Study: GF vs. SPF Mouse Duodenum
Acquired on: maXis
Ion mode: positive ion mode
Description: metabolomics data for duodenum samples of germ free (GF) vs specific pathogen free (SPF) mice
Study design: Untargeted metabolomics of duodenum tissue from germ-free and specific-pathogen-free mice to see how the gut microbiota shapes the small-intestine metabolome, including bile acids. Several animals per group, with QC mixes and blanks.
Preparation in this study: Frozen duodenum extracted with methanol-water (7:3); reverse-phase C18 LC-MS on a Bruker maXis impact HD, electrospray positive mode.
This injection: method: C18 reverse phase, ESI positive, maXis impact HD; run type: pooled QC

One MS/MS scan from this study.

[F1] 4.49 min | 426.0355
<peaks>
92.0524,206 C3H10NS+
93.0628,142
108.0485,726 C3H10NOS+
140.0235,116
156.0137,1000
158.0080,288
183.0946,110
247.0520,213 C10H9N5OS+•
311.0168,129 C12H11N2O4S2+
329.0179,111 C11H13N4O2S3+ (C4H3NO2 lost)
</peaks>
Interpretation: Tentative composition C15H16N5O4S3+.
